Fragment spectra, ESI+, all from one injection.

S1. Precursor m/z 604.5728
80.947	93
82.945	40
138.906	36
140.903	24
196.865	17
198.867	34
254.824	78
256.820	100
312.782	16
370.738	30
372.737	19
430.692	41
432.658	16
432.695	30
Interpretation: Likely inorganic or metal-containing ion. Confidence 0.80. RT = 1.2 min

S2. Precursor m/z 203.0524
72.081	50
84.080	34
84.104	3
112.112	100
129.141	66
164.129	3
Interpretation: No confident formula. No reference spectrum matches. RT = 1.1 min

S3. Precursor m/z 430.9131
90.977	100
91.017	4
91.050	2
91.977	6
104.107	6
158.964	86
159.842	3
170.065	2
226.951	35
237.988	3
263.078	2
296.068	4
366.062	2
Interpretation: Reads as salt cluster ion (C6H6O12Na7+). Confidence 0.84. RT = 1.0 min

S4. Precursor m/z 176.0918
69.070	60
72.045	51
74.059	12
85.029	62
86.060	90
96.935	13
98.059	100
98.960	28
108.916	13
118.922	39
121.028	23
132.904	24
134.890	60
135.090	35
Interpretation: Likely formula C7H13NO4 ([M+H]+, ion C7H14NO4+). RT = 0.9 min

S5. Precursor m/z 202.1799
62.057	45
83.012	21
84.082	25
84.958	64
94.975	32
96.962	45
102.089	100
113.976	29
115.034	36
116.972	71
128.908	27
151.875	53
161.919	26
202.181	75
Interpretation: Tentative composition C11H24NO2+. Much of the strong signal is not assigned to this ion. RT = 0.7 min

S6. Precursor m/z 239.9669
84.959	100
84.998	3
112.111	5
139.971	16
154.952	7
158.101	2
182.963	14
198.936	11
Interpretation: Likely inorganic or metal-containing ion. Confidence 0.80. RT = 0.9 min

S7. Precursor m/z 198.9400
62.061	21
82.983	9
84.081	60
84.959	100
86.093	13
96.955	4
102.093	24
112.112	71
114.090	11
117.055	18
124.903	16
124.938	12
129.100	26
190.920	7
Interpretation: No confident formula. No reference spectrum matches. RT = 0.9 min

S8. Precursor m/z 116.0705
70.065	100	C4H8N+ (loss of CH2O2)
70.102	5
71.066	33
72.081	30	C4H10N+ (loss of CO2)
Interpretation: Tentatively Proline, O=C(O)C1CCCN1 (C5H9NO2, [M+H]+). Likely class: Carboxylic acids and derivatives. Confidence 0.65. RT = 1.2 min.
Candidates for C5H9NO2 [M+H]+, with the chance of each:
Proline, O=C(O)C1CCCN1 (0.65)
2-imino-3-methylbutanoic acid, CC(C)C(=N)C(=O)O (0.04)
2-(prop-1-enylamino)acetic acid, CC=CNCC(=O)O (0.03)
other (0.28)

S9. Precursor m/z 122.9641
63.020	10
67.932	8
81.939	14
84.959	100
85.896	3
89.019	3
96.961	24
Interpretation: Likely inorganic or metal-containing ion. Confidence 0.80. RT = 0.7 min

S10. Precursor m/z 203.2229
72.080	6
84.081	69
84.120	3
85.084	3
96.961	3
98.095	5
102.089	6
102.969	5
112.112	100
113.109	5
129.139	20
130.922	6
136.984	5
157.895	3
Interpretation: Likely Spermine, NCCCNCCCCNCCCN (C10H26N4, [M+H]+). Much of the strong signal is not assigned to this ion. RT = 0.7 min

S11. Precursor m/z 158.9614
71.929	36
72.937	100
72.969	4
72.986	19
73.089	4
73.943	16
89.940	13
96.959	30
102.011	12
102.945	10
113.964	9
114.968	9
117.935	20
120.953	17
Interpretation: Likely inorganic or metal-containing ion. Confidence 0.80. RT = 0.7 min

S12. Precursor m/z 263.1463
60.057	49
84.958	38
85.049	31
88.039	46	C3H6NO2+ (loss of C5H13N5O2)
168.076	48	C7H10N3O2+ (loss of CH9N3O2)
175.031	65
186.087	79	C7H12N3O3+ (loss of CH7N3O)
186.909	30
204.096	100
221.123	70	C7H17N4O4+ (loss of CH2N2)
229.909	39
232.081	29
234.101	36
246.120	95	C8H16N5O4+ (loss of NH3)
Interpretation: Likely formula C8H18N6O4 ([M+H]+, ion C8H19N6O4+). Confidence 0.75. RT = 0.8 min.
Candidates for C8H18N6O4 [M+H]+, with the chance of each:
Streptidine, NC(N)=NC1C(O)C(O)C(O)C(N=C(N)N)C1O (0.39)
NC(N)=NCC1OC(O)C(N=C(N)N)C(O)C1O (0.11)
NN=CNC1C(O)C(O)C(O)C(N=C(N)N)C1O (0.07)
other (0.43)

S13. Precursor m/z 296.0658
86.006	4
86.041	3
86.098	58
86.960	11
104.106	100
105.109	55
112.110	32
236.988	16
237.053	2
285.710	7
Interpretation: Tentative composition C8H20KNO6P+. A better scan would help confirm this. Much of the strong signal is not assigned to this ion. RT = 1.0 min

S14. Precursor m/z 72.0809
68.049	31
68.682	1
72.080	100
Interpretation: Ion formula C4H10N+; adduct and structure open. A better scan would help confirm this. RT = 0.8 min

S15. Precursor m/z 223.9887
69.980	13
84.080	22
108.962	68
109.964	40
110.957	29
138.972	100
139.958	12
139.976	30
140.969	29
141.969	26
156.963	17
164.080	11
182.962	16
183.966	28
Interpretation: Likely inorganic or metal-containing ion. Confidence 0.65. RT = 0.9 min

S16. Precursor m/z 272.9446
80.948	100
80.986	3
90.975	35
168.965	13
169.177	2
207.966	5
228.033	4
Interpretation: Likely inorganic or metal-containing ion. Confidence 0.80. RT = 1.0 min

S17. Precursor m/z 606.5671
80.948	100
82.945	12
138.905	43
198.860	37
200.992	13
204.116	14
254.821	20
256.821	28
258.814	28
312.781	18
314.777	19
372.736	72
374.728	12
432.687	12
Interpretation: Likely inorganic or metal-containing ion. Confidence 0.80. RT = 1.1 min

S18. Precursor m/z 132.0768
68.047	19
72.150	5
72.375	9
90.055	100	C3H8NO2+ (loss of CH2N2)
90.096	4
Interpretation: Likely formula C4H9N3O2 ([M+H]+, ion C4H10N3O2+). Likely class: Carboxylic acids and derivatives. Confidence 0.97. RT = 1.2 min.
Candidates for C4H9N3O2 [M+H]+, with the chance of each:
Creatine, CN(CC(=O)O)C(=N)N (0.50)
2-carbamimidamidopropanoic acid, CC(NC(=N)N)C(=O)O (0.09)
other (0.41)

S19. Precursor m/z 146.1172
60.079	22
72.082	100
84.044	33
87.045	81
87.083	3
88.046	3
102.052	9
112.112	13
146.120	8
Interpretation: Ion formula C7H16NO2+; adduct and structure open. A better scan would help confirm this. RT = 1.2 min

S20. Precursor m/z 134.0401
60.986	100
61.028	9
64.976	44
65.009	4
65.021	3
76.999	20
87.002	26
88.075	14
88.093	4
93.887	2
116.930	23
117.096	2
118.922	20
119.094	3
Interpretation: Small ions: 61.028 C2H5O2+. No confident formula. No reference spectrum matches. RT = 0.7 min

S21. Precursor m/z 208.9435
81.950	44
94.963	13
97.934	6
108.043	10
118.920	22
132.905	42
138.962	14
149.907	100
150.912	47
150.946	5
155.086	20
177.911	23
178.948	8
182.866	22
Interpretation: Likely inorganic or metal-containing ion. Confidence 0.65. RT = 0.7 min

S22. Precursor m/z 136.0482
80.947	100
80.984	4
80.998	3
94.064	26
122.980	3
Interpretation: Tentative composition C4H7N3NaO+. This ion alone may not settle the call. Much of the strong signal is not assigned to this ion. RT = 1.2 min

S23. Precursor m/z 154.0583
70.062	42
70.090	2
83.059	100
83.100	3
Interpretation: Tentative composition C4H9N3NaO2+. This ion alone may not settle the call. RT = 1.2 min

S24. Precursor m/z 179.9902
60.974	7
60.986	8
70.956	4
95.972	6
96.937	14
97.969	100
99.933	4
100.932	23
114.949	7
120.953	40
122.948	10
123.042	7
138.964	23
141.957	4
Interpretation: Likely inorganic or metal-containing ion. Confidence 0.80. RT = 0.7 min

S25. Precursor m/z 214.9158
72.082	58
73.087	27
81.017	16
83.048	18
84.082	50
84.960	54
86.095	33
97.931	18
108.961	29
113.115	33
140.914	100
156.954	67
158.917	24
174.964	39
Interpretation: Likely inorganic or metal-containing ion. A better scan would help confirm this. Confidence 0.78. RT = 0.9 min

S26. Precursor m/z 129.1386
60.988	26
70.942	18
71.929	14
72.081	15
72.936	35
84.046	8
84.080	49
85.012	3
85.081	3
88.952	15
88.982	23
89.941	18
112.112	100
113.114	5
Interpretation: Ion formula C7H17N2+; adduct and structure open. Possibly formed in the source. RT = 0.8 min

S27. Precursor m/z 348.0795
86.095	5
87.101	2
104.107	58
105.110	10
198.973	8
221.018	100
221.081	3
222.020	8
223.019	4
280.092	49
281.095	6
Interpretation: Small ions: 104.107 C5H14NO+, 86.095 C5H12N+. Possible markers: 104.107 (choline). Tentative formulas, best first: C13H15N3NaO7+ 0.14. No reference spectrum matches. RT = 1.0 min

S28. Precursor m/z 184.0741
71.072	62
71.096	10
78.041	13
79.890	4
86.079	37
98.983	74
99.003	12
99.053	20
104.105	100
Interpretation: Tentative composition C5H15NO4P+. A better scan would help confirm this. Much of the strong signal is not assigned to this ion. RT = 1.2 min

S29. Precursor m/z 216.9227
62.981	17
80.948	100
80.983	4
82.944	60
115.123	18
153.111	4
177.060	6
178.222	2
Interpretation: Likely inorganic or metal-containing ion. Confidence 0.65. RT = 1.0 min

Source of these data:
Species: Homo sapiens
Instrument: 6540 Q-TOF LC/MS
Study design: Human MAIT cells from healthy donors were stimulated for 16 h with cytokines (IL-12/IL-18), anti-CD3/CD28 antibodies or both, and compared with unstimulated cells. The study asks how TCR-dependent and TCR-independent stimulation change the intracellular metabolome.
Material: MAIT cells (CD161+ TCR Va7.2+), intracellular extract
Treatment: unstimulated control
Time: 16 h
Title: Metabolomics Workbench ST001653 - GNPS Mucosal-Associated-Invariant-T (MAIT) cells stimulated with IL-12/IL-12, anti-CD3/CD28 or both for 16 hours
